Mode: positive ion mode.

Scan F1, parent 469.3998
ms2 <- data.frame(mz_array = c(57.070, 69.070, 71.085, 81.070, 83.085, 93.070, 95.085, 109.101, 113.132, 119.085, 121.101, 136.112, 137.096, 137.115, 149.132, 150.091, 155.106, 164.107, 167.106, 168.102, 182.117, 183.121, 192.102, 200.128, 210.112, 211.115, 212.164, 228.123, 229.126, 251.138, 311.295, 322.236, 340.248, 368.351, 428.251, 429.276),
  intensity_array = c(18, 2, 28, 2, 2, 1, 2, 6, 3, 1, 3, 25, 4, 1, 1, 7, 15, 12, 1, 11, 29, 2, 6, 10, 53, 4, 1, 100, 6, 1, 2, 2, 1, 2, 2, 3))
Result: Small ions: 164.107 C10H14NO+, 155.106 C9H15O2+, 150.091 C9H12NO+, 136.112 C9H14N+, 109.101 C8H13+, 71.085 C5H11+, 57.070 C4H9+. Formula candidates: C27H53N2O4+, score 0.32. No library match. Retention time: 9.3 min.

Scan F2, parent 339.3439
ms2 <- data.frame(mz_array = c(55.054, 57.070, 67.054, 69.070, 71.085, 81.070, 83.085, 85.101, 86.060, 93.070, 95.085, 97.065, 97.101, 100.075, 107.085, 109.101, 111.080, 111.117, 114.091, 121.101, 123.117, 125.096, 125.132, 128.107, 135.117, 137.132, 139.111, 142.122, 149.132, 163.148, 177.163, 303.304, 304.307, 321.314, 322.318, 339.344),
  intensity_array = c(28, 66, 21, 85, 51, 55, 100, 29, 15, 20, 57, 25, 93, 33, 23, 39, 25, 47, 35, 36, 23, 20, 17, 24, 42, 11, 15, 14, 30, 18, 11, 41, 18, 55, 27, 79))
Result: Ion C22H44NO+, likely [M+H]+ of C22H43NO; structure open. What was isolated is the M+1 isotope of that ion. (p = 0.85). Retention time: 9.3 min.

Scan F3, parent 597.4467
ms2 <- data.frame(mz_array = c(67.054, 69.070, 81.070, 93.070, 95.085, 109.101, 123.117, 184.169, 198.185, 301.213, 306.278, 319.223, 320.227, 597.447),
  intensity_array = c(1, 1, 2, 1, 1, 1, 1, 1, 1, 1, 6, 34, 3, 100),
  label = c(NA, NA, "C6H9+", NA, "C7H11+", NA, NA, NA, NA, NA, NA, "C18H32NaO3+", NA, "C36H62NaO5+ (precursor)"))
Result: Ion formula probably C36H62NaO5+. (p = 0.64). Retention time: 9.3 min.
Ranked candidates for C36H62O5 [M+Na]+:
  0.10 CCC=CCC=CCC(O)CCCCCCCCC(=O)OC(CC=CCC=CCC)CCCCCCCCC(=O)O
  0.05 CCC=CCCC(O)CC=CCCCCCCCC(=O)OC(CC=CCCCCCCCC(=O)O)CCC=CCC
  0.85 none of these

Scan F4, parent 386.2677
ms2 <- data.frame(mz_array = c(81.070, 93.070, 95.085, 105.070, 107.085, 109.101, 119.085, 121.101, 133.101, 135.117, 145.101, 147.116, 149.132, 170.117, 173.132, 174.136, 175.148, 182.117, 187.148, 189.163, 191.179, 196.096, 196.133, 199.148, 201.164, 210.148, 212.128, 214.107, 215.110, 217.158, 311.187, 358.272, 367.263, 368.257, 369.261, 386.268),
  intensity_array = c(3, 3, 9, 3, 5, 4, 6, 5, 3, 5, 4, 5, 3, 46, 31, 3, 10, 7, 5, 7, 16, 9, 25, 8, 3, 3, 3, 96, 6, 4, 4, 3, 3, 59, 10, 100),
  label = c(NA, NA, "C7H11+", NA, "C8H11+", NA, "C9H11+", "C9H13+", NA, "C10H15+", "C11H13+", "C11H15+", NA, "C9H16NO2+", "C13H17+", NA, "C13H19+", "C10H16NO2+", "C14H19+", "C14H21+", "C14H23+", "C10H14NO3+", "C11H18NO2+", "C15H19+", NA, NA, NA, NA, NA, NA, NA, NA, NA, "C24H34NO2+ loss of H2O", NA, "C24H36NO3+ (precursor)"))
Result: Ion C24H36NO3+, likely [M+H]+ of C24H35NO3; structure open. (p = 0.92). Retention time: 9.3 min.

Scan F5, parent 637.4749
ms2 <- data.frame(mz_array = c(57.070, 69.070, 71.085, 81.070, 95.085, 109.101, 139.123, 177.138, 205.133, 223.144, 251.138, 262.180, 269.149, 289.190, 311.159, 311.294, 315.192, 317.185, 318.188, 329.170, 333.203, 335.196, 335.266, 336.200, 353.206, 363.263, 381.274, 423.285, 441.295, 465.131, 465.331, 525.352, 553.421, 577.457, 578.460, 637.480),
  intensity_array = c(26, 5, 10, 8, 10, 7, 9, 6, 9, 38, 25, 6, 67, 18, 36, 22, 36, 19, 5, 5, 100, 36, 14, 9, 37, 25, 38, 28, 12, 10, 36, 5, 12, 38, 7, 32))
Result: Small ions: 139.123 C8H15N2+, 109.101 C8H13+, 95.085 C7H11+, 81.070 C6H9+, 71.085 C5H11+, 69.070 C5H9+, 57.070 C4H9+. No confident formula. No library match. Retention time: 9.3 min.

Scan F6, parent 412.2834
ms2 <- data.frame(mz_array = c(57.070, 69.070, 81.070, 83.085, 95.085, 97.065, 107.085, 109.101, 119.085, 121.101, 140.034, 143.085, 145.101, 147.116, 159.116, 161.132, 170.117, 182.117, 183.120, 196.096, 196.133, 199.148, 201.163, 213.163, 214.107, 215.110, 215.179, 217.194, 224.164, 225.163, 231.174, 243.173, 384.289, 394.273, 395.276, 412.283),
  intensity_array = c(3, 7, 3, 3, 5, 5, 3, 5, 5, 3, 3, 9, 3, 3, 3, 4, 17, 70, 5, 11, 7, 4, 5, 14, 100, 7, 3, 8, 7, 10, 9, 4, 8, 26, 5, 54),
  label = c(NA, "C5H9+", NA, NA, "C7H11+", "C6H9O+", NA, "C8H13+", "C9H11+", NA, NA, "C11H11+", NA, NA, NA, NA, "C9H16NO2+", "C10H16NO2+", NA, "C10H14NO3+", "C11H18NO2+", NA, "C15H21+", "C16H21+", NA, NA, NA, "C16H25+", "C13H22NO2+", "C17H21+", "C16H23O+", NA, "C25H38NO2+ loss of CO", "C26H36NO2+ loss of H2O", NA, "C26H38NO3+ (precursor)"))
Result: Composition C26H38NO3+; not identified further. Likely class: Prenol lipids. (p = 0.99). Retention time: 9.3 min.

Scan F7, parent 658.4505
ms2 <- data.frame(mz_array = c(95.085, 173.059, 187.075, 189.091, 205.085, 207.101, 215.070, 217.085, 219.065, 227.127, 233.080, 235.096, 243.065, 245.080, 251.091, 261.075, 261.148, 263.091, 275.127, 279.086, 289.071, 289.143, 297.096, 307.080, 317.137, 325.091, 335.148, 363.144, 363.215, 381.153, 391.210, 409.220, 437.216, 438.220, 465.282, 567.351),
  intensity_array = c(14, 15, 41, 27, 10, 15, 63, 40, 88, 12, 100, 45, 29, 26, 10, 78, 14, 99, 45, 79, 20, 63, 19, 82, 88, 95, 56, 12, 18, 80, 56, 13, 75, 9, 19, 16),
  label = c("C7H11+", "C11H9O2+", "C12H11O2+", "C12H13O2+", "C12H13O3+", "C12H15O3+", "C13H11O3+", "C13H13O3+", "C12H11O4+", "C12H19O4+", "C13H13O4+", "C13H15O4+", "C14H11O4+", "C14H13O4+", "C13H15O5+", "C14H13O5+", "C16H21O3+", "C14H15O5+", "C16H19O4+", "C14H15O6+", "C15H13O6+", "C17H21O4+", "C14H17O7+", "C15H15O7+", "C18H21O5+", "C15H17O8+", "C18H23O6+", NA, NA, NA, NA, NA, NA, NA, NA, NA))
Result: Ion formula probably C35H64NO10+. (p = 0.67). Retention time: 9.3 min.

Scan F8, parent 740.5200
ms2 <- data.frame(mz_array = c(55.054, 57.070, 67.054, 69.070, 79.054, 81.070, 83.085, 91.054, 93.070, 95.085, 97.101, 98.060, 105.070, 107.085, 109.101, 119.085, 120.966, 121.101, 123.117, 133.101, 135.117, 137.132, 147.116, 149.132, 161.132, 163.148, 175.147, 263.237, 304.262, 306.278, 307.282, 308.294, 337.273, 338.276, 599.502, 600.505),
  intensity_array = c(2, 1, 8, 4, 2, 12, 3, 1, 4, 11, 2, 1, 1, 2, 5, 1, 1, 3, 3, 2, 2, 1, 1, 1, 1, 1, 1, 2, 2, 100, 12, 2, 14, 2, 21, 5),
  label = c(NA, NA, "C5H7+", "C5H9+", NA, "C6H9+", NA, NA, NA, "C7H11+", NA, NA, NA, NA, "C8H13+", NA, NA, NA, NA, NA, NA, NA, NA, NA, NA, NA, NA, NA, NA, "C20H36NO+", NA, NA, "C21H37O3+", NA, "C39H67O4+", NA))
Result: Ion C41H75NO8P+, likely [M+H]+ of C41H74NO8P; structure open. Likely class: Glycerophospholipids. (p = 0.99). Retention time: 9.3 min.
Ranked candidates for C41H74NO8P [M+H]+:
  0.30 LNAPE 18:2/N-18:2, CCCCCC=CCC=CCCCCCCCC(=O)NCCOP(=O)(O)OCC(O)COC(=O)CCCCCCCC=CCC=CCCCCC
  0.70 none of these

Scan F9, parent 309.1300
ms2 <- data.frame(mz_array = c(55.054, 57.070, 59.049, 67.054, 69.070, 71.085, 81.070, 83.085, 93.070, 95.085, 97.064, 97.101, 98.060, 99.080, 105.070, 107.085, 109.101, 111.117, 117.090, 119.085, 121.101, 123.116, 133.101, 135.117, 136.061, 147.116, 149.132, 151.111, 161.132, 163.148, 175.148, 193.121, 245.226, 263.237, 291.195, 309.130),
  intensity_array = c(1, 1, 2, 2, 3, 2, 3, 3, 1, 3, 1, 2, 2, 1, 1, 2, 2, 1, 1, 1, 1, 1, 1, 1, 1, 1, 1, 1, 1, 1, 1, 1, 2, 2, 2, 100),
  label = c("C4H7+", "C4H9+", "C3H7O+", "C5H7+", "C5H9+", "C5H11+", "C6H9+", "C6H11+", "C7H9+", "C7H11+", "C6H9O+", "C7H13+", NA, "C6H11O+", "C8H9+", "C8H11+", "C8H13+", "C8H15+", "C6H13O2+", "C9H11+", "C9H13+", "C9H15+", "C10H13+", "C10H15+", NA, "C11H15+", "C11H17+", "C10H15O+", "C12H17+", "C12H19+", NA, "C12H17O2+", NA, NA, NA, "C14H22NaO6+ (precursor)"))
Result: Ion C14H22NaO6+, likely [M+Na]+ of C14H22O6; structure open. (p = 0.73). Retention time: 9.3 min.

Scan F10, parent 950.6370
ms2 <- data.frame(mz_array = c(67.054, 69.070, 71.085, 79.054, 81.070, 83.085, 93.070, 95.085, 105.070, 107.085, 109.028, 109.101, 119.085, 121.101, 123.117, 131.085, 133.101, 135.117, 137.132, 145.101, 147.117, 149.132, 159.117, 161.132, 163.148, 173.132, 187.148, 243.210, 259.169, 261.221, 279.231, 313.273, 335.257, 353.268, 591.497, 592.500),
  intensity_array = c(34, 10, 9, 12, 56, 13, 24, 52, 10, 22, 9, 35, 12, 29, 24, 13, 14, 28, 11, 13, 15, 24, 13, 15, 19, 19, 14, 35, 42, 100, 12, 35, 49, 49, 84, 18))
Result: Small ions: 173.132 C13H17+, 163.148 C12H19+, 161.132 C12H17+, 159.117 C12H15+, 149.132 C11H17+, 147.117 C11H15+, 145.101 C11H13+, 137.132 C10H17+, 135.117 C10H15+, 133.101 C10H13+, 131.085 C10H11+, 123.117 C9H15+, 121.101 C9H13+, 119.085 C9H11+, 109.101 C8H13+, 109.028 C6H5O2+, 107.085 C8H11+, 105.070 C8H9+, 95.085 C7H11+, 93.070 C7H9+, 83.085 C6H11+, 81.070 C6H9+, 79.054 C6H7+, 71.085 C5H11+, 69.070 C5H9+, 67.054 C5H7+. No confident formula. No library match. Retention time: 9.3 min.

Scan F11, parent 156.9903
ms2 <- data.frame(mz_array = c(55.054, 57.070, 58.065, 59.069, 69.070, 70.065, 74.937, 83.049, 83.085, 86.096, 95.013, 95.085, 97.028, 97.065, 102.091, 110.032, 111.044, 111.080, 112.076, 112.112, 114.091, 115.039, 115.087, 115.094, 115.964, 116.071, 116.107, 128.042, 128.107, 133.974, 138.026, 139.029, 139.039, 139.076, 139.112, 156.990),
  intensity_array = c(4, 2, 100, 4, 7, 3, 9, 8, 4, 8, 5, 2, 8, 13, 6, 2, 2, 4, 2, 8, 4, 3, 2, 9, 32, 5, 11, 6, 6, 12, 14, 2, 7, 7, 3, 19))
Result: No confident formula. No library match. Retention time: 9.4 min.

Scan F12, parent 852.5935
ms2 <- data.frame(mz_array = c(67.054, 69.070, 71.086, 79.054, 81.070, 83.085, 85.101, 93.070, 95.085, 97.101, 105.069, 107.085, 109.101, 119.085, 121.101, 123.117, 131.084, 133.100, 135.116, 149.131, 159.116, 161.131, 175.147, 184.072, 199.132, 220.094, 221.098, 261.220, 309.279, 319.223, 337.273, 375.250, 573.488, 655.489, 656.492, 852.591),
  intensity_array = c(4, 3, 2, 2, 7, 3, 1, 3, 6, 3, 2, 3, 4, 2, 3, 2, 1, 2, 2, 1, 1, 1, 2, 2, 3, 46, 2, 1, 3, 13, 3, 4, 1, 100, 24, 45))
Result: Small ions: 95.085 C7H11+, 81.070 C6H9+. No confident formula. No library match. Retention time: 9.4 min.

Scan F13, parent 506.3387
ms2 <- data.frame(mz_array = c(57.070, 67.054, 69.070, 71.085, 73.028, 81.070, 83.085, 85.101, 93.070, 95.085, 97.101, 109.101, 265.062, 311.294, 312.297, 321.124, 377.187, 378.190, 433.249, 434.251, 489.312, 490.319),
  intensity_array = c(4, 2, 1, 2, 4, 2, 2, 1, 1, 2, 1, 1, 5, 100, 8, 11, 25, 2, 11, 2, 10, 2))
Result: Ion formula probably C29H49NO4P+. Retention time: 9.4 min.

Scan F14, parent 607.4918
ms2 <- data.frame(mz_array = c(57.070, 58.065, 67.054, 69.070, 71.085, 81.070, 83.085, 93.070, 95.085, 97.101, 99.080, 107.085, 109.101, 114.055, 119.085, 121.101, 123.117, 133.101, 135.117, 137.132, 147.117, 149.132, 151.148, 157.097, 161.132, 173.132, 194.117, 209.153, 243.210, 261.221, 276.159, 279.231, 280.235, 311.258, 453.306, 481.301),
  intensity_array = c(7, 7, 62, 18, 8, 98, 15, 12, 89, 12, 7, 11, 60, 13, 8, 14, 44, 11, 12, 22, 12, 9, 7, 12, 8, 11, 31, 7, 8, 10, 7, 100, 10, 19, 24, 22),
  label = c("C4H9+", NA, "C5H7+", "C5H9+", "C5H11+", "C6H9+", "C6H11+", "C7H9+", "C7H11+", "C7H13+", "C6H11O+", "C8H11+", "C8H13+", NA, "C9H11+", "C9H13+", "C9H15+", "C10H13+", "C10H15+", "C10H17+", "C11H15+", "C11H17+", "C11H19+", NA, "C12H17+", "C13H17+", NA, "C13H21O2+", "C18H27+", "C18H29O+", NA, "C18H31O2+", NA, "C19H35O3+", NA, NA))
Result: Ion formula probably C37H67O6+. Retention time: 9.4 min.

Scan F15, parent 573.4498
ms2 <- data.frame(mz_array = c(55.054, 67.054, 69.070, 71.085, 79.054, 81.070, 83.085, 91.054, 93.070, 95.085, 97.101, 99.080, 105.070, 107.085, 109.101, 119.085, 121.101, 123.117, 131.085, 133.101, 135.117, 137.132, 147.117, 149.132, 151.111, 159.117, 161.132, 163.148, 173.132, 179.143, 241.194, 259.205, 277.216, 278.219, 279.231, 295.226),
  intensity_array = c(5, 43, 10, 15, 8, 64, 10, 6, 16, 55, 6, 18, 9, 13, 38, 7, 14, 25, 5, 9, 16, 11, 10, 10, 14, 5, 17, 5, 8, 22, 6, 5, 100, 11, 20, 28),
  label = c("C4H7+", "C5H7+", "C5H9+", "C5H11+", "C6H7+", "C6H9+", "C6H11+", "C7H7+", "C7H9+", "C7H11+", "C7H13+", "C6H11O+", "C8H9+", "C8H11+", "C8H13+", "C9H11+", "C9H13+", "C9H15+", "C10H11+", "C10H13+", "C10H15+", "C10H17+", "C11H15+", "C11H17+", "C10H15O+", "C12H15+", "C12H17+", "C12H19+", "C13H17+", "C12H19O+", "C18H25+", "C18H27O+", "C18H29O2+", NA, "C18H31O2+", "C18H31O3+"))
Result: Ion formula probably C36H61O5+. (p = 0.55). Retention time: 9.4 min.

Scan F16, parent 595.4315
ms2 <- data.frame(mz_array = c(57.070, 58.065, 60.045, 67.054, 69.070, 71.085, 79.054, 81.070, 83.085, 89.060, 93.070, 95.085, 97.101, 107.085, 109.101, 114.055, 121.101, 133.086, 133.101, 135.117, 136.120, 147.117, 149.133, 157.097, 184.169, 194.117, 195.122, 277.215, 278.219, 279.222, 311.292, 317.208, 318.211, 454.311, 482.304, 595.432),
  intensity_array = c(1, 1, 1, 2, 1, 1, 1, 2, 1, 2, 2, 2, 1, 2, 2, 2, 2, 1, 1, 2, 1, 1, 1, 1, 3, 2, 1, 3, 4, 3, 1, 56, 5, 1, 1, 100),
  label = c(NA, NA, NA, NA, NA, NA, NA, "C6H9+", NA, NA, NA, "C7H11+", NA, NA, NA, NA, NA, NA, NA, NA, NA, NA, NA, NA, NA, NA, NA, "C18H29O2+", NA, NA, NA, "C18H30NaO3+", NA, NA, NA, "C36H60NaO5+ (precursor)"))
Result: Ion C36H60NaO5+, likely [M+Na]+ of C36H60O5; structure open. (p = 0.80). Retention time: 9.5 min.

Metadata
Mass spectrometer: Q Exactive
Study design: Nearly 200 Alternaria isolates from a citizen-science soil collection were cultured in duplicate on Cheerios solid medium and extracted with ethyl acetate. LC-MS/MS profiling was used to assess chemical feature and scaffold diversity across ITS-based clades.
Run type: pooled QC
Method: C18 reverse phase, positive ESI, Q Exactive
Data set: Chemical and Genetic Fungal Diversity
Accession: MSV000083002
